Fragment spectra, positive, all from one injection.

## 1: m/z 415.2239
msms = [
    (415.221, 100, "precursor"),
    (220.135, 34, "C13H18NO2+"),
    (250.143, 31, "C14H20NO3+"),
    (267.170, 30, "C14H23N2O3+"),
    (237.161, 26, "C13H21N2O2+"),
    (137.060, 17, "C8H9O2+"),
    (107.046, 7),
    (251.141, 6, "C18H19O+"),
    (105.036, 5),
    (138.063, 5)
]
Best ion formula, uncertain: C23H31N2O5+. A better scan would help confirm this. Estimated probability 0.73. Observed at 180 s.

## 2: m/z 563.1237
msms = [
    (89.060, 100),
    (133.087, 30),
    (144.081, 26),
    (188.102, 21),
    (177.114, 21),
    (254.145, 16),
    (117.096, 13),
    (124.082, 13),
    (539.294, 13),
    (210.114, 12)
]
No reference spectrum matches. No confident formula. By mass alone: 144.081 C10H10N+, 89.060 C4H9O2+. Observed at 245 s.

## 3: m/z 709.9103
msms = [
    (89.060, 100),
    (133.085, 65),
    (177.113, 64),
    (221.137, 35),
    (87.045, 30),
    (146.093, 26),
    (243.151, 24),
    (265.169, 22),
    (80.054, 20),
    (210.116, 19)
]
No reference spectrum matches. No confident formula. By mass alone: 89.060 C4H9O2+, 87.045 C4H7O2+. Observed at 247 s.

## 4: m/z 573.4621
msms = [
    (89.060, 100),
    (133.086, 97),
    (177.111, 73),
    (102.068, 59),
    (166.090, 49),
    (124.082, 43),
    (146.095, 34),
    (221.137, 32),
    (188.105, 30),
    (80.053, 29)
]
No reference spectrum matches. No confident formula. By mass alone: 89.060 C4H9O2+. Observed at 259 s.

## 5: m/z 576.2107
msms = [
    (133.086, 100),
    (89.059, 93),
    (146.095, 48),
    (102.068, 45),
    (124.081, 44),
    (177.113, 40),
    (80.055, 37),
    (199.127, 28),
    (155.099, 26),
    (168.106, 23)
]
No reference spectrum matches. No confident formula. By mass alone: 89.059 C4H9O2+. Observed at 261 s.

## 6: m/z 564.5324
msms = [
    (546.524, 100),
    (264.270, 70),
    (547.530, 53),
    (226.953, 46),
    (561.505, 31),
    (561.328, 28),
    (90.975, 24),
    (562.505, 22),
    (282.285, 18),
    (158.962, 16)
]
Composition C36H70NO3+; not identified further. A better scan would help confirm this. Some main peaks are unassigned, so the spectrum may be mixed. Observed at 585 s.

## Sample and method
Source: Homo sapiens
Instrument: impact
Sample: extract: ethanol-water (9:1); time: day 6; method: C18 reverse phase, ESI positive, Maxis Impact HD; clinical group: healthy; material: feces
Study: Malawi Legume Study
Repository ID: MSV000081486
